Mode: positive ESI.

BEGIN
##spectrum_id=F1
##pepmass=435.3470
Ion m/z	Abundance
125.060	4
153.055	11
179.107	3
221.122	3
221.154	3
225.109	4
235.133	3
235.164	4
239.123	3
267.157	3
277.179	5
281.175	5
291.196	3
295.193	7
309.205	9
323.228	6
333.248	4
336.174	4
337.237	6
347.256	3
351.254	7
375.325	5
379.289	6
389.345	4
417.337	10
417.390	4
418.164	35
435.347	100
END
Tentative composition C27H47O4+. This scan alone may not settle the call. Elutes at 269 s.

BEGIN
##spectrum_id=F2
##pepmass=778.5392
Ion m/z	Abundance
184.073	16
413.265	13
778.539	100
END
C44H77NO8P+; most likely C44H76NO8P as [M+H]+. No structure assigned. Estimated probability 0.87. Elutes at 322 s.
Peak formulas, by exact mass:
  184.073 C5H15NO4P+
  413.265 C19H42O7P+
  778.539 C44H77NO8P+ precursor

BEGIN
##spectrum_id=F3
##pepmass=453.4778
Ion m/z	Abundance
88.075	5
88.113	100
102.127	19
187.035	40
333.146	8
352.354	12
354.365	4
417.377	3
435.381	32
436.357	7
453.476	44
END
Tentative composition C29H61N2O+. This scan alone may not settle the call. Elutes at 323 s.

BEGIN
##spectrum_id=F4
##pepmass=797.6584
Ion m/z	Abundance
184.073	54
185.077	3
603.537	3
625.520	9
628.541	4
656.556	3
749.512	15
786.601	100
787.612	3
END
The ion is C46H90N2O6P+. Elutes at 418 s.

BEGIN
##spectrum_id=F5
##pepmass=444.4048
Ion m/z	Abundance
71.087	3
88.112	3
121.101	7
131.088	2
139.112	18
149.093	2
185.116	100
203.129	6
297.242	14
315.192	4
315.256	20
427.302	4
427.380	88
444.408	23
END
The ion is C26H54NO4+. Another ion of the same compound would help confirm this. Elutes at 333 s.

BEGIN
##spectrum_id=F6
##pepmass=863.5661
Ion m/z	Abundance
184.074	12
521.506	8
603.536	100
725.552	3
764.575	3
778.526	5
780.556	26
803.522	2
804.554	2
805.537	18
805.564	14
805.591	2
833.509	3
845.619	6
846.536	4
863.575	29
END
Tentatively the lipid PI 36:2 (C45H83O13P, [M+H]+). Another ion of the same compound would help confirm this. Estimated probability 0.57. Elutes at 349 s.
Peak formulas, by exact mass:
  184.074 C9H12O4+•
  521.506 C38H65+
  603.536 C39H71O4+
  863.575 C45H84O13P+ precursor

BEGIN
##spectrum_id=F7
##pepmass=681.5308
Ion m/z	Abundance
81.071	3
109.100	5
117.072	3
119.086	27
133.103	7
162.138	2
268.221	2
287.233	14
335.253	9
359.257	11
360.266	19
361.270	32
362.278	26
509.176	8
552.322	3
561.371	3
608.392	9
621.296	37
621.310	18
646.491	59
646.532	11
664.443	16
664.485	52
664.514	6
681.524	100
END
By mass alone: 119.086 C9H11+, 81.071 C6H9+. Elutes at 407 s.

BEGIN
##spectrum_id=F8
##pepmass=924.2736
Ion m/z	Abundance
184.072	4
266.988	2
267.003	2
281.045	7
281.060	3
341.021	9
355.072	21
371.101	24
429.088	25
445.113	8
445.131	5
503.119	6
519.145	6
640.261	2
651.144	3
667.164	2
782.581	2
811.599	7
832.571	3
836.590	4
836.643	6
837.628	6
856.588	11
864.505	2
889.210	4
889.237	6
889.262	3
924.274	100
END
Reads as siloxane background ion. Estimated probability 0.95. Elutes at 406 s.

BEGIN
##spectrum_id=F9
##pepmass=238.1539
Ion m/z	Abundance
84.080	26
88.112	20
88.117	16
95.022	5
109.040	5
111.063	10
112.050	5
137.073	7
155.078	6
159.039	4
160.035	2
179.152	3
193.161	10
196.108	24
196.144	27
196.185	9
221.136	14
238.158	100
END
Precursor loses C2H2O to 196.144, C3H6 to 196.108. By mass alone: 109.040 C5H5N2O+, 88.112 C5H14N+, 84.080 C5H10N+. Possible markers: 84.080 (lysine or pipecolate immonium). Elutes at 330 s.

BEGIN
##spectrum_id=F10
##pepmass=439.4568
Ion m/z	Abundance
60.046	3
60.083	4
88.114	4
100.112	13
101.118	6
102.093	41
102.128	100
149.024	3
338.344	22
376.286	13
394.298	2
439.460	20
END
By mass alone: 102.128 C6H16N+, 100.112 C6H14N+. Elutes at 268 s.

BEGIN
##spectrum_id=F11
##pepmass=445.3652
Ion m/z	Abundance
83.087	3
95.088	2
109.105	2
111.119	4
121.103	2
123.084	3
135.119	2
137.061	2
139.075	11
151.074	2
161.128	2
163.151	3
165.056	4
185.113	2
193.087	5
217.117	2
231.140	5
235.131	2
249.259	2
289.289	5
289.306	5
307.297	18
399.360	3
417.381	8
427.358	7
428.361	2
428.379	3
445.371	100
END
Tentative composition C29H49O3+. This scan alone may not settle the call. Elutes at 404 s.

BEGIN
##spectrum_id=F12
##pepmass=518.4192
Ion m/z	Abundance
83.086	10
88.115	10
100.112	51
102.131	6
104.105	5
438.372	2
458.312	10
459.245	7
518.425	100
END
By mass alone: 100.112 C6H14N+, 83.086 C6H11+. Formula candidates: C32H56NO4+ (47% of fragment height). Elutes at 295 s.

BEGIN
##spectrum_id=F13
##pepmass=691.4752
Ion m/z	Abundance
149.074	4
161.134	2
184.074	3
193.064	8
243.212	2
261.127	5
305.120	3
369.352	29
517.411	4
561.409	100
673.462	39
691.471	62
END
Formula candidates: C35H67N2O11+ (85% of fragment height). Elutes at 348 s.

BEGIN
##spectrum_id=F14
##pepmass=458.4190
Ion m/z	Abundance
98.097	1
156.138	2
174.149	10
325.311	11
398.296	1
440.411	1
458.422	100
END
C27H56NO4+; most likely C27H55NO4 as [M+H]+. No structure assigned. Likely class: Fatty Acyls. This scan alone may not settle the call. Estimated probability 0.82. Elutes at 298 s.
Peak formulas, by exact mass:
  98.097 C6H12N+
  156.138 C9H18NO+
  174.149 C9H20NO2+
  325.311 C21H41O2+ loss of C6H15NO2
  440.411 C27H54NO3+ loss of H2O
  458.422 C27H56NO4+ precursor

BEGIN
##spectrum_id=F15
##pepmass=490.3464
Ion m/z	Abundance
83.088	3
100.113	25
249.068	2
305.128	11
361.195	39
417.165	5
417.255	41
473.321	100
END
Tentative composition C29H49NO3P+. Estimated probability 0.64. Elutes at 280 s.
Peak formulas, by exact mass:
  417.255 C25H38O3P+ loss of C4H11N
  473.321 C29H46O3P+ loss of NH3

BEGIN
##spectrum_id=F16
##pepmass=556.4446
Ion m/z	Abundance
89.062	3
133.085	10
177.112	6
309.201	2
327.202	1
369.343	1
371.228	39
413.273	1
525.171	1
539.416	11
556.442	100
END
Likely Octaethylene glycol monododecyl ether, CCCCCCCCCCCCOCCOCCOCCOCCOCCOCCOCCOCCO or a close isomer (C28H58O9, [M+NH4]+). Likely class: Organooxygen compounds. Estimated probability 0.71. Elutes at 304 s.
Possible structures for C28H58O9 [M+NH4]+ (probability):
  Octaethylene glycol monododecyl ether, CCCCCCCCCCCCOCCOCCOCCOCCOCCOCCOCCOCCO (0.71)
  something else (0.29)
Peak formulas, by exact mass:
  133.085 C6H13O3+
  177.112 C8H17O4+
  371.228 C16H35O9+ loss of C12H27N
  539.416 C28H59O9+ loss of NH3
  556.442 C28H62NO9+ precursor

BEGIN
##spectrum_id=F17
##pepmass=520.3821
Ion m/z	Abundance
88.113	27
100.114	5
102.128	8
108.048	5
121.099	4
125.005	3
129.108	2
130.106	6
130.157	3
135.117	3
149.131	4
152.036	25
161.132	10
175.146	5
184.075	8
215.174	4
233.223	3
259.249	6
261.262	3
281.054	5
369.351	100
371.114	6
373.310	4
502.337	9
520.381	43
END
By mass alone: 161.132 C12H17+, 102.128 C6H16N+, 88.113 C5H14N+. Elutes at 315 s.

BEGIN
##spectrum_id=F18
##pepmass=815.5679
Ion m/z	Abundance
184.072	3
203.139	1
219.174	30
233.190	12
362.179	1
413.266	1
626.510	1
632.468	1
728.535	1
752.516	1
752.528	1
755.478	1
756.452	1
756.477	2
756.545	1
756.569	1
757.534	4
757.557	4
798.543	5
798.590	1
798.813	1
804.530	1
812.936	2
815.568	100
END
Tentative composition C49H75N4O6+. Estimated probability 0.59. Elutes at 334 s.
Peak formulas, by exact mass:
  184.072 C7H10N3O3+
  219.174 C15H23O+
  233.190 C16H25O+
  413.266 C21H37N2O6+
  757.557 C48H73N2O5+ loss of CH2N2O
  798.543 C49H72N3O6+ loss of NH3
  815.568 C49H75N4O6+ precursor

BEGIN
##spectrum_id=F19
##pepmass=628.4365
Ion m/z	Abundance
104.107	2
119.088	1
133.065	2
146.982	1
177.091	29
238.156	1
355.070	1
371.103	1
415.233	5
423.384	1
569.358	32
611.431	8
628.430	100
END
Probably LPC 24:1, C32H64NO7P, as [M+Na]+. Estimated probability 0.76. Elutes at 258 s.
Peak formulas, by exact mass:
  104.107 C5H14NO+
  133.065 C9H9O+
  177.091 C11H13O2+
  569.358 C29H55NaO7P+ loss of C3H9N
  628.430 C32H64NNaO7P+ precursor

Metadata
Sample origin: Rattus norvegicus
Treatment: untrained control
Material: plasma
Strain: high capacity runner (HCR)
Sex: Male
Time: 14 week of age
Method: RP LC-QTOF
Data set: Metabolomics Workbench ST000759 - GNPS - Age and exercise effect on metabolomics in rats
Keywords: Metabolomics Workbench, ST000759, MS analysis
